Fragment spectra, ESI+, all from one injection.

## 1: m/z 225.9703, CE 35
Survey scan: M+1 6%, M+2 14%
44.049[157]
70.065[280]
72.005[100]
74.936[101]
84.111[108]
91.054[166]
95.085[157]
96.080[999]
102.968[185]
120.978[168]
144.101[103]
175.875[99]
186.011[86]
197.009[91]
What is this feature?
Unknown. It comes off at 418 s.

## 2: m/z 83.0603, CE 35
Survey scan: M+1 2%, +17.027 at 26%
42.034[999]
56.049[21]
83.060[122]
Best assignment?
Composition C4H7N2+; not identified further. Estimated probability 0.99. It comes off at 419 s.
Peak formulas, by exact mass: 42.034 C2H4N+ (C2H3N lost) | 83.060 C4H7N2+ (precursor)

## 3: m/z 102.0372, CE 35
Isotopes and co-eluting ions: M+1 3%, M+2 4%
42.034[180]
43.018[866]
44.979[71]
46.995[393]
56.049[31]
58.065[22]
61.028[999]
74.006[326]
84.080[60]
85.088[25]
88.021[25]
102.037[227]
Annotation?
Precursor loses C2H4 to 74.006. Fragments with one fitting formula: 42.034 C2H4N+. It comes off at 419 s.

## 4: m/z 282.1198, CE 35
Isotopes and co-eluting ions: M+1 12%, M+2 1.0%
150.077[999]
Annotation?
Composition C11H16N5O4+; not identified further. Likely class: Purine nucleosides. A better scan would help confirm this. Estimated probability 0.96. It comes off at 419 s.
Peak formulas, by exact mass: 150.077 C6H8N5+

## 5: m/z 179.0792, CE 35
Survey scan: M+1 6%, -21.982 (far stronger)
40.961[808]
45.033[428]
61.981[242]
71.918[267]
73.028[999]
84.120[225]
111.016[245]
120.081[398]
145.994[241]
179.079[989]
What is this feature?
Composition C7H12N2NaO2+; not identified further. This ion alone may not settle the call. It comes off at 420 s.

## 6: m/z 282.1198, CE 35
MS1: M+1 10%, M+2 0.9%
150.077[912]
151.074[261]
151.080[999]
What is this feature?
Composition C11H16N5O4+; not identified further. Likely class: Purine nucleosides. Estimated probability 0.98. It comes off at 421 s.
Peak formulas, by exact mass: 150.077 C6H8N5+

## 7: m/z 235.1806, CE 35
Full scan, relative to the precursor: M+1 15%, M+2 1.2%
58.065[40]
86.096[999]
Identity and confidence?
Likely formula C14H22N2O ([M+H]+, ion C14H23N2O+). Estimated probability 0.99. It comes off at 421 s.
Peak formulas, by exact mass: 86.096 C5H12N+

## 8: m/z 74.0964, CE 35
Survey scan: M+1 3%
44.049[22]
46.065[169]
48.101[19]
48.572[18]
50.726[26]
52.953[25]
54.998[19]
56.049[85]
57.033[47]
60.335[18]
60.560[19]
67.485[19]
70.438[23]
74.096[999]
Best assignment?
Composition C4H12N+; not identified further. It comes off at 422 s.

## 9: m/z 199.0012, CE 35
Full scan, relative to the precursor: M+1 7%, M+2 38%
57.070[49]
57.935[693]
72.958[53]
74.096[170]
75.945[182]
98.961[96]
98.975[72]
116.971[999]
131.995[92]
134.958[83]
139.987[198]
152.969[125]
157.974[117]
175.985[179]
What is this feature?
Reads as inorganic or metal-containing ion. Estimated probability 0.80. It comes off at 423 s.

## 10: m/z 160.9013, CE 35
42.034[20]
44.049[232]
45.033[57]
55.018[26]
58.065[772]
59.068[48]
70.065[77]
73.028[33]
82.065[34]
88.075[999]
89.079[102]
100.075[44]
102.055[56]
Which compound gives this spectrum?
No confident match or formula. The spectrum may be mixed. It comes off at 423 s.

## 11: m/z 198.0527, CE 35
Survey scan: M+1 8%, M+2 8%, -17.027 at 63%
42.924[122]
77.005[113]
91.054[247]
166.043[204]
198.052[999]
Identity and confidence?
Composition C7H13KNO3+; not identified further. This ion alone may not settle the call. It comes off at 423 s.

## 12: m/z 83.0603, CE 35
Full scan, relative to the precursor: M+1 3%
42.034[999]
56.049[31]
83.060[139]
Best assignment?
Composition C4H7N2+; not identified further. Estimated probability 0.99. It comes off at 423 s.
Peak formulas, by exact mass: 42.034 C2H4N+ (C2H3N lost) | 83.060 C4H7N2+ (precursor)

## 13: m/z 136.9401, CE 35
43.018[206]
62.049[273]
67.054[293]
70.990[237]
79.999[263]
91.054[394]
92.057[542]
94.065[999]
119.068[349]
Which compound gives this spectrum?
Unassigned. It comes off at 424 s.

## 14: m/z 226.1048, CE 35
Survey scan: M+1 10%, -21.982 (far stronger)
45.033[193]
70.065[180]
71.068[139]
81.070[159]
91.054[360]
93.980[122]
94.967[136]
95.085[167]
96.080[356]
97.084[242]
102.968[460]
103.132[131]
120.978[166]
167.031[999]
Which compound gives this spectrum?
[M+Na]+ of C9H17NO4; best candidate, uncertain: Acetylcarnitine, CC(=O)OC(CC(=O)O)C[N+](C)(C)C. Estimated probability 0.59. It comes off at 425 s.
Possible structures (probability): Acetylcarnitine, CC(=O)OC(CC(=O)O)C[N+](C)(C)C as [M+Na]+ (0.59) | C[N+](C)(C)CC(CC(=O)[O-])CC(=O)O as [M+Na]+ (in silico) (0.03) | none of these (0.38)
Peak formulas, by exact mass: 45.033 C2H5O+ | 70.065 C4H8N+ | 81.070 C6H9+ | 91.054 C7H7+ | 95.085 C7H11+ | 96.080 C6H10N+ | 167.031 C6H8NaO4+ (C3H9N lost)

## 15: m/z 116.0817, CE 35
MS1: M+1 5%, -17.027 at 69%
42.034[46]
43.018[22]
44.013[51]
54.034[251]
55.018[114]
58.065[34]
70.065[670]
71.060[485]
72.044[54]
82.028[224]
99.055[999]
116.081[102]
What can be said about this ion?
[M+H]+ of C4H9N3O; best candidate, uncertain: 4-amino-4-iminobutanamide, N=C(N)CCC(N)=O. Estimated probability 0.58. It comes off at 425 s.
Possible structures for C4H9N3O [M+H]+ (probability): 4-amino-4-iminobutanamide, N=C(N)CCC(N)=O (0.58) | none of these (0.42)
Peak formulas, by exact mass: 42.034 C2H4N+ (C2H6N2O lost) | 44.013 CH2NO+ (C3H8N2 lost) | 54.034 C3H4N+ (CH6N2O lost) | 55.018 C3H3O+ (CH7N3 lost) | 71.060 C3H7N2+ (CH3NO lost) | 72.044 C3H6NO+ (CH4N2 lost) | 99.055 C4H7N2O+ (NH3 lost) | 116.081 C4H10N3O+ (precursor)

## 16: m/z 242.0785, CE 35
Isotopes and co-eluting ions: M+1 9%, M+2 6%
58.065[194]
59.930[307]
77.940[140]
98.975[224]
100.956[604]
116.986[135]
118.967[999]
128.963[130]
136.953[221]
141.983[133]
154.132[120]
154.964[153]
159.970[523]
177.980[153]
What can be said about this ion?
Composition C9H17KNO4+; not identified further. This ion alone may not settle the call. Much of the strong signal is not assigned to this ion. It comes off at 425 s.

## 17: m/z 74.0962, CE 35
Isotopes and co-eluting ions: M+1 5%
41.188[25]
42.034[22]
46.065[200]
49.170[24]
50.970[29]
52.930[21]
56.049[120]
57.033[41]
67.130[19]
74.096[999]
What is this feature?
Composition C4H12N+; not identified further. A better scan would help confirm this. It comes off at 426 s.

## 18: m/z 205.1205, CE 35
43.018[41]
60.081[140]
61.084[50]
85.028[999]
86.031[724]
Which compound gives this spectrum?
Fragments with one fitting formula: 85.028 C4H5O2+, 60.081 C3H10N+. Commonly read as 85.028 (the acylcarnitine marker), though other structures fit. The spectrum may be mixed. It comes off at 426 s.

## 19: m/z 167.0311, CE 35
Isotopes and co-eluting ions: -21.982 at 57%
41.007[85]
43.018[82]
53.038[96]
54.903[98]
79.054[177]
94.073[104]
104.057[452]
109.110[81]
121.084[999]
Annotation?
Tentative composition C6H8NaO4+. This ion alone may not settle the call. Much of the strong signal is not assigned to this ion. It comes off at 426 s.

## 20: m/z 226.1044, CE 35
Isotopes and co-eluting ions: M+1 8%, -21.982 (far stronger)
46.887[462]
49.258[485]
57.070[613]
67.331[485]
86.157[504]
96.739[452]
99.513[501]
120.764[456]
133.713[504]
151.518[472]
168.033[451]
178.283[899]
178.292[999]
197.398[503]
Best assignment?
Composition C9H17NNaO4+; not identified further. This ion alone may not settle the call. Much of the strong signal is not assigned to this ion. It comes off at 427 s.

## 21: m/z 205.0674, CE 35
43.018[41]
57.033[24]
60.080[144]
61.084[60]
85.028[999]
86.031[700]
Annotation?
[M+Na]+ of C6H14O6; probably Mannitol, OCC(O)C(O)C(O)C(O)CO or a near isomer. Estimated probability 0.82. The spectrum may be mixed. It comes off at 427 s.
Possible structures for C6H14O6 [M+Na]+ (probability): Mannitol, OCC(O)C(O)C(O)C(O)CO (0.82) | none of these (0.18)
Peak formulas, by exact mass: 43.018 C2H3O+ | 85.028 C4H5O2+

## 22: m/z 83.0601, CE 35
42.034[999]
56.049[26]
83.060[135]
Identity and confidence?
Composition C4H7N2+; not identified further. Estimated probability 0.99. It comes off at 428 s.
Peak formulas, by exact mass: 42.034 C2H4N+ (C2H3N lost) | 83.060 C4H7N2+ (precursor)

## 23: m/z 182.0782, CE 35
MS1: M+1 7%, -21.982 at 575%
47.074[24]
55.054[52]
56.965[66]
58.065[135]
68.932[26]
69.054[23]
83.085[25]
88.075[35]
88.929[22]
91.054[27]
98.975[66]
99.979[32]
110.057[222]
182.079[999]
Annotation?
[M+Na]+ of C7H13NO3; best candidate, uncertain: Betonicine, C[N+]1(C)CC(O)CC1C(=O)[O-]. This ion alone may not settle the call. Estimated probability 0.61. It comes off at 428 s.
Peak formulas, by exact mass: 55.054 C4H7+ | 58.065 C3H8N+ | 83.085 C6H11+ (CH2NNaO3 lost) | 88.075 C4H10NO+ (C3H3NaO2 lost) | 91.054 C7H7+ (H6NNaO3 lost) | 110.057 C4H9NNaO+ (C3H4O2 lost) | 182.079 C7H13NNaO3+ (precursor)

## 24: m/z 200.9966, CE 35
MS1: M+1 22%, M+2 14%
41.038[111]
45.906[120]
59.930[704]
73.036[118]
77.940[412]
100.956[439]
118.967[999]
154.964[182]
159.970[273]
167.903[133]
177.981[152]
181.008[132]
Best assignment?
Reads as inorganic or metal-containing ion. Estimated probability 0.80. It comes off at 429 s.

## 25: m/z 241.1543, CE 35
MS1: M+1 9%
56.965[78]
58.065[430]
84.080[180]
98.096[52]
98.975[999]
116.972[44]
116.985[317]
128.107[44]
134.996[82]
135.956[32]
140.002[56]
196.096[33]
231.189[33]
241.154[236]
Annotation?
Fragments with one fitting formula: 98.096 C6H12N+, 84.080 C5H10N+, 58.065 C3H8N+. Commonly read as 84.080 (lysine or pipecolate immonium), though other structures fit. It comes off at 429 s.

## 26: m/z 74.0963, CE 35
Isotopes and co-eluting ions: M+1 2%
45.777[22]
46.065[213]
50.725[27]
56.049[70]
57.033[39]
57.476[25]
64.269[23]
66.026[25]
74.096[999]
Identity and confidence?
Composition C4H12N+; not identified further. It comes off at 431 s.

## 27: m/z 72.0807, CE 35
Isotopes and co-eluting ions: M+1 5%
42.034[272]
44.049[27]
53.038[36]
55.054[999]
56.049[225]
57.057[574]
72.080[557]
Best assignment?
Composition C4H10N+; not identified further. May be an in-source fragment. Estimated probability 0.97. It comes off at 432 s.
Peak formulas, by exact mass: 42.034 C2H4N+ (C2H6 lost) | 55.054 C4H7+ (NH3 lost) | 56.049 C3H6N+ (CH4 lost) | 72.080 C4H10N+ (precursor)

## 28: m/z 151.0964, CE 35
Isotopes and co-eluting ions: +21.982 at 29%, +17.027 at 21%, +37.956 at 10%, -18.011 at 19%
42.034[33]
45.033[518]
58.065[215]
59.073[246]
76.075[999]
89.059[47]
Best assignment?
Tentative composition C6H15O4+. Much of the strong signal is not assigned to this ion. It comes off at 432 s.

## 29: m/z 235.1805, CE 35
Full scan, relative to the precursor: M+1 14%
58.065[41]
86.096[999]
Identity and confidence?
Likely formula C14H22N2O ([M+H]+, ion C14H23N2O+). Estimated probability 0.99. It comes off at 432 s.
Peak formulas, by exact mass: 58.065 C3H8N+ | 86.096 C5H12N+

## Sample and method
Sample origin: Homo sapiens
Instrument: Thermo Orbitrap Fusion Lumos Tribrid
This injection: material: bone marrow serum; time: day 28 after CAR T infusion; treatment: CD19 CAR T cell therapy; clinical group: leukemia, short-term responder to CD19 CAR T therapy; method: HILIC positive; outcome: Short term responders
Data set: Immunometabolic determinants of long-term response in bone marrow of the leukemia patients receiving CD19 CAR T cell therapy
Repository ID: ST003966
